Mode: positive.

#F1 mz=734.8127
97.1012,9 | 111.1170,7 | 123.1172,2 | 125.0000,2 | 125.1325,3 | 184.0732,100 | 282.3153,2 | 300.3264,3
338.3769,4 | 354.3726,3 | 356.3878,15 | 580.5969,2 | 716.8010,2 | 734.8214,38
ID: Fragments with one fitting formula: 111.1170 C8H15+, 97.1012 C7H13+. No formula scored well. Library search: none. Elutes at 72.6 min.

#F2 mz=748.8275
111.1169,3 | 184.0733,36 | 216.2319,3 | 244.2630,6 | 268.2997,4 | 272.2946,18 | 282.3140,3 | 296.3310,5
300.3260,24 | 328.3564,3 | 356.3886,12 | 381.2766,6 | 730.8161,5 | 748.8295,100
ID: Losses from the precursor: H2O to 730.8161. Fragments with one fitting formula: 111.1169 C8H15+. No formula scored well. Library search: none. Elutes at 72.5 min.

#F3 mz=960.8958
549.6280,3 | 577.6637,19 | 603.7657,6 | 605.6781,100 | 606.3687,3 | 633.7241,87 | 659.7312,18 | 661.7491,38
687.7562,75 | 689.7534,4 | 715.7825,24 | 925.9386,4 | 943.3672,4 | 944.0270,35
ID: Ion formula C61H118NO6+; adduct and structure open. A better scan would help confirm this. Elutes at 72.7 min.

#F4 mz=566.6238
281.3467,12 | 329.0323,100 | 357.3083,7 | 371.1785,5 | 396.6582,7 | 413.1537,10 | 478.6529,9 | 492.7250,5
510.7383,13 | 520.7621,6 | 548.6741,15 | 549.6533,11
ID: Ion formula C38H80NO+; adduct and structure open. A better scan would help confirm this. Elutes at 72.8 min.

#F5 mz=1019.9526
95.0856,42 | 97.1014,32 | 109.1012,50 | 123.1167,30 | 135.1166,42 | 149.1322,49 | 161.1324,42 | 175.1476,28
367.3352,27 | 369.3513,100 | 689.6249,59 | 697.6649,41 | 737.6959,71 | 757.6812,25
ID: Fragments with one fitting formula: 161.1324 C12H17+, 149.1322 C11H17+, 135.1166 C10H15+, 123.1167 C9H15+, 109.1012 C8H13+, 97.1014 C7H13+, 95.0856 C7H11+. No formula scored well. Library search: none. Elutes at 72.8 min.

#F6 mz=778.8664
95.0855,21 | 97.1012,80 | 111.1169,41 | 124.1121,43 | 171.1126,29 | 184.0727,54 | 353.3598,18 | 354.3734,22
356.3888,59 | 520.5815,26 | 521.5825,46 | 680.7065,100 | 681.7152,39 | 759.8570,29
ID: Fragments with one fitting formula: 124.1121 C8H14N+, 111.1169 C8H15+, 97.1012 C7H13+, 95.0855 C7H11+. No formula scored well. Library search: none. Elutes at 72.5 min.

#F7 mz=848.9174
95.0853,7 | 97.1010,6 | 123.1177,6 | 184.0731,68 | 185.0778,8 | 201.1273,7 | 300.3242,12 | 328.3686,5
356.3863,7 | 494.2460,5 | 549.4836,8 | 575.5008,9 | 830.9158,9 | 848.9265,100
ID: Fragments with one fitting formula: 123.1177 C9H15+, 97.1010 C7H13+, 95.0853 C7H11+. No formula scored well. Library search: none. Elutes at 72.4 min.

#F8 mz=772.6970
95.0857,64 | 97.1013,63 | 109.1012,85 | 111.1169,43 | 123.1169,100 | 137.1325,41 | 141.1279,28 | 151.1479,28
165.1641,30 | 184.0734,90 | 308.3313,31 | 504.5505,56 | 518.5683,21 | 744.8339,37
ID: Fragments with one fitting formula: 165.1641 C12H21+, 151.1479 C11H19+, 137.1325 C10H17+, 123.1169 C9H15+, 111.1169 C8H15+, 109.1012 C8H13+, 97.1013 C7H13+, 95.0857 C7H11+. No formula scored well. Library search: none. Elutes at 73.1 min.

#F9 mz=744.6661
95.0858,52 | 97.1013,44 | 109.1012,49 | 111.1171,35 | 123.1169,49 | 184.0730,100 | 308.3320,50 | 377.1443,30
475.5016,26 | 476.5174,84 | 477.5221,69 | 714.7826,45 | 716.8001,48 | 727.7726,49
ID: Fragments with one fitting formula: 123.1169 C9H15+, 111.1171 C8H15+, 109.1012 C8H13+, 97.1013 C7H13+, 95.0858 C7H11+. No formula scored well. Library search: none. Elutes at 72.4 min.

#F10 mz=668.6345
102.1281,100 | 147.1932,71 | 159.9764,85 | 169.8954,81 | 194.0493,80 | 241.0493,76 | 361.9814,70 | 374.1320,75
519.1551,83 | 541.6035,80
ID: Ion formula probably C45H82NO2+. A better scan would help confirm this. Elutes at 73.1 min.

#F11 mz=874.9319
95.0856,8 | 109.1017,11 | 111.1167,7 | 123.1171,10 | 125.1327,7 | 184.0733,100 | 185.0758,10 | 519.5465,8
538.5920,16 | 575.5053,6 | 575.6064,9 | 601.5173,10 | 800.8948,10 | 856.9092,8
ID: Fragments with one fitting formula: 125.1327 C9H17+, 123.1171 C9H15+, 111.1167 C8H15+, 109.1017 C8H13+, 95.0856 C7H11+. No formula scored well. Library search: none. Elutes at 72.9 min.

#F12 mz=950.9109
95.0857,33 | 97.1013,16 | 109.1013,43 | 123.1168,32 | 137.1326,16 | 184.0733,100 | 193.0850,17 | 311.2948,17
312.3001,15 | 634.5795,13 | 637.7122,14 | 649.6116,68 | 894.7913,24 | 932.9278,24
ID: Fragments with one fitting formula: 137.1326 C10H17+, 123.1168 C9H15+, 109.1013 C8H13+, 97.1013 C7H13+, 95.0857 C7H11+. No formula scored well. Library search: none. Elutes at 72.6 min.

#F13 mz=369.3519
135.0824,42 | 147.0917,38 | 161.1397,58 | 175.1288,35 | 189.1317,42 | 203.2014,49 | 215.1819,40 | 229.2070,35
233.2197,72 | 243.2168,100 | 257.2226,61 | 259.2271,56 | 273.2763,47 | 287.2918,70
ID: Ion formula C27H45+; adduct and structure open. A better scan would help confirm this. Much of the strong signal is not assigned to this ion. Elutes at 72.8 min.

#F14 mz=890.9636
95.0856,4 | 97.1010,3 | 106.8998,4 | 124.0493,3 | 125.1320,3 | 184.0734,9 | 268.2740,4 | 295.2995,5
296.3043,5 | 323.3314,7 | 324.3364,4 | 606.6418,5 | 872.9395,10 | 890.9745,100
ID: Fragments with one fitting formula: 125.1320 C9H17+, 97.1010 C7H13+, 95.0856 C7H11+. No formula scored well. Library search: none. Elutes at 73.0 min.

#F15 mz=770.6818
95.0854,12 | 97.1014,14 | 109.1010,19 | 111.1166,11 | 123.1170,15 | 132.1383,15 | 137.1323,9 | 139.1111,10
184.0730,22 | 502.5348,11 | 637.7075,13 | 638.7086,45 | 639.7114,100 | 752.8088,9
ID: Fragments with one fitting formula: 137.1323 C10H17+, 132.1383 C7H18NO+, 123.1170 C9H15+, 111.1166 C8H15+, 109.1010 C8H13+, 97.1014 C7H13+, 95.0854 C7H11+. No formula scored well. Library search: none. Elutes at 72.5 min.

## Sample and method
Sample origin: Homo sapiens
Acquired on: LTQ Orbitrap Velos
Run details: time: 12 h; method: lipidomics LC-MS/MS, HSST3 column, positive mode; material: primary lung fibroblasts; treatment: mock infection (control)
Data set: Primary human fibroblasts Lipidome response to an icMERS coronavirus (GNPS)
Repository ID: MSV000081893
